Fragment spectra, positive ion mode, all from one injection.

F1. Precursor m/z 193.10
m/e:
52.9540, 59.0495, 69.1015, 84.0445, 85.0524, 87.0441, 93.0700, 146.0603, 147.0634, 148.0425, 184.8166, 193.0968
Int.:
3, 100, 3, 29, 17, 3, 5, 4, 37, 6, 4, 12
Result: Low-mass fragments fit 59.0495 C3H7O+. Retention time: 7.6 min.

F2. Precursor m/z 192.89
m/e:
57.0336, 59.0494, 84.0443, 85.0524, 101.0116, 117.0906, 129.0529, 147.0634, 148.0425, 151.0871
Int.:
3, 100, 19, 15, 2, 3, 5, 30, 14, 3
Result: No annotation. Retention time: 7.7 min.

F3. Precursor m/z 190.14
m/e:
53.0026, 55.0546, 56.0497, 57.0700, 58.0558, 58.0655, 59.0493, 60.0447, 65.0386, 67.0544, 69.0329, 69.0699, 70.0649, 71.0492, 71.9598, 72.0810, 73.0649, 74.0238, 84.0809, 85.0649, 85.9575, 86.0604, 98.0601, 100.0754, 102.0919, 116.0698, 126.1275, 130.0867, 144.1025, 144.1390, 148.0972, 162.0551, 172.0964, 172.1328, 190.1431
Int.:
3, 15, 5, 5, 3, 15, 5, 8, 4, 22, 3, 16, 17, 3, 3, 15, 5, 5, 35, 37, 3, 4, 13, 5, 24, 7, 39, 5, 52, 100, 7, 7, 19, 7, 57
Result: Not annotated. Retention time: 7.7 min.

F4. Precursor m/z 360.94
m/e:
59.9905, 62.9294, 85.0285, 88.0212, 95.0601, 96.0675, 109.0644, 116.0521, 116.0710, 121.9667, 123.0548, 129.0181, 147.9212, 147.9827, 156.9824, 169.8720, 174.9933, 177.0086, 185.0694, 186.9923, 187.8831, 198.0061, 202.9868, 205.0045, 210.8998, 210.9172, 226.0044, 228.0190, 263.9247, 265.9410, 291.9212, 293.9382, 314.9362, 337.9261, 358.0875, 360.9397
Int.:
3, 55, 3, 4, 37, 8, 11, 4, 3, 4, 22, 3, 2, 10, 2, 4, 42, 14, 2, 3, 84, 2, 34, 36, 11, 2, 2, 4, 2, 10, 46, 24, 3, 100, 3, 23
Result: Low-mass fragments fit 109.0644 C7H9O+, 95.0601 C5H7N2+. Retention time: 7.7 min.

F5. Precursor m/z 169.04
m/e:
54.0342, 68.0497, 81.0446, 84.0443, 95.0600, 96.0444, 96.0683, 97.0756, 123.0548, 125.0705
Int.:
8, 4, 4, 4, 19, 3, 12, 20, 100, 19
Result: Low-mass fragments fit 95.0600 C5H7N2+. Retention time: 7.7 min.

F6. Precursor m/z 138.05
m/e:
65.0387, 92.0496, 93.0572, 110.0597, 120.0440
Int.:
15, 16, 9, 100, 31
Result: Low-mass fragments fit 65.0387 C5H5+. Retention time: 7.7 min.

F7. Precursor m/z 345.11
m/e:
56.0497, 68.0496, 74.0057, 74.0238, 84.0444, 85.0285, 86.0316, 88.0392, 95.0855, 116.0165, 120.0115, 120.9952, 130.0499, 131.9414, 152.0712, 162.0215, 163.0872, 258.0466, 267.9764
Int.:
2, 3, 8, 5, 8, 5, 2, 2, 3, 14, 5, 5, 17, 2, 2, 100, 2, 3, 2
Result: Low-mass fragments fit 130.0499 C5H8NO3+, 84.0444 C4H6NO+. Retention time: 7.7 min.

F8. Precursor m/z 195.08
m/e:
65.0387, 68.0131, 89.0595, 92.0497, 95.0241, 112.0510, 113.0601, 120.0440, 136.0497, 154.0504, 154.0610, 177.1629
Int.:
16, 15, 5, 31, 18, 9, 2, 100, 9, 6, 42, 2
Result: Low-mass fragments fit 65.0387 C5H5+. Retention time: 7.7 min.

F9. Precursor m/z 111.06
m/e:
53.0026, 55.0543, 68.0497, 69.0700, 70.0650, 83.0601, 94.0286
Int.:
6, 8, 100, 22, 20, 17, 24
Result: Unassigned. Retention time: 7.7 min.

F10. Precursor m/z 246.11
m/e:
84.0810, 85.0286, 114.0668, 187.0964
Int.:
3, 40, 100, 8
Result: Low-mass fragments fit 85.0286 C4H5O2+. Retention time: 7.7 min.

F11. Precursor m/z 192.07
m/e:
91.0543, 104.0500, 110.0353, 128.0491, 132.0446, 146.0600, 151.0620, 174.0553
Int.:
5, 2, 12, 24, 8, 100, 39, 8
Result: Likely calcium adduct ion: CaC9H14NO+. Retention time: 7.8 min.

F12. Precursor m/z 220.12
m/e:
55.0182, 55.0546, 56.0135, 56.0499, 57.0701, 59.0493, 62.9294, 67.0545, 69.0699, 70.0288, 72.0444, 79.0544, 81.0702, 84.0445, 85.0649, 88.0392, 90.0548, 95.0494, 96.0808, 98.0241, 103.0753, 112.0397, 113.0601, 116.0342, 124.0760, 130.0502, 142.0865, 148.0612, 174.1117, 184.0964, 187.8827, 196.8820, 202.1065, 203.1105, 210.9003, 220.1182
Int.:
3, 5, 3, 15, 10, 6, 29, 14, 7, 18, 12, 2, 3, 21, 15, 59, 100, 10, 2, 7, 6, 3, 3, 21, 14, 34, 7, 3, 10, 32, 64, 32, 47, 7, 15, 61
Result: Low-mass fragments fit 142.0865 C7H12NO2+, 130.0502 C5H8NO3+, 85.0649 C5H9O+, 84.0445 C4H6NO+, 72.0444 C3H6NO+, 70.0288 C3H4NO+, 69.0699 C5H9+, 67.0545 C5H7+, 59.0493 C3H7O+, 57.0701 C4H9+, 56.0499 C3H6N+. Retention time: 7.8 min.

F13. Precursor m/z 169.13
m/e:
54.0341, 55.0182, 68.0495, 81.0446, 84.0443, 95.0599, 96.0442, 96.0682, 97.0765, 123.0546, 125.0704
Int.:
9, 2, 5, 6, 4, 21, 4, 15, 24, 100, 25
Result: Low-mass fragments fit 95.0599 C5H7N2+. Retention time: 7.8 min.

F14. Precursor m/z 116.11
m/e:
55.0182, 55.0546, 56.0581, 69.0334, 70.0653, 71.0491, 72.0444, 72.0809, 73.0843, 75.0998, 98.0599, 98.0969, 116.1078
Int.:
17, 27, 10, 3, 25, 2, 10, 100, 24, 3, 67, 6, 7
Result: Not annotated. Retention time: 7.8 min.

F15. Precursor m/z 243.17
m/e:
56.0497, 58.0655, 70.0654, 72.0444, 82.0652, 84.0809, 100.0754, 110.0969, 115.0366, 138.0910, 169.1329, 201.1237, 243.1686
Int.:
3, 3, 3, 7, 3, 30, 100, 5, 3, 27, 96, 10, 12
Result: Low-mass fragments fit 138.0910 C8H12NO+, 110.0969 C7H12N+, 100.0754 C5H10NO+, 84.0809 C5H10N+, 72.0444 C3H6NO+. Retention time: 7.8 min.

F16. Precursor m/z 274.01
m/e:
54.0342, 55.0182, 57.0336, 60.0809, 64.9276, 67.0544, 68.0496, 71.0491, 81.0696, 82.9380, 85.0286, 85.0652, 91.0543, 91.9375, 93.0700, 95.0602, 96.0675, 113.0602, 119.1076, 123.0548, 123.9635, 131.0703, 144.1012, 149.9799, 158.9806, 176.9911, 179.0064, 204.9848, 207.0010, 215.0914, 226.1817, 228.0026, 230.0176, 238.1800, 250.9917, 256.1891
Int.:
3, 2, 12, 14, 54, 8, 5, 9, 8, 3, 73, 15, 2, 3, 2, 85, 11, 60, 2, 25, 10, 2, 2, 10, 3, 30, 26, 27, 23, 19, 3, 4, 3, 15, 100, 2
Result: Low-mass fragments fit 85.0286 C4H5O2+, 71.0491 C4H7O+, 68.0496 C4H6N+, 67.0544 C5H7+, 60.0809 C3H10N+, 57.0336 C3H5O+. Retention time: 7.8 min.

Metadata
Source: Homo sapiens
Acquired on: Q Exactive
Method: pHILIC, Q Exactive, positive mode MS/MS
Clinical group: resistant hypertension patients
Extract: chloroform/methanol/water (1:3:1)
Material: urine
Smoking: ExSmoker
Title: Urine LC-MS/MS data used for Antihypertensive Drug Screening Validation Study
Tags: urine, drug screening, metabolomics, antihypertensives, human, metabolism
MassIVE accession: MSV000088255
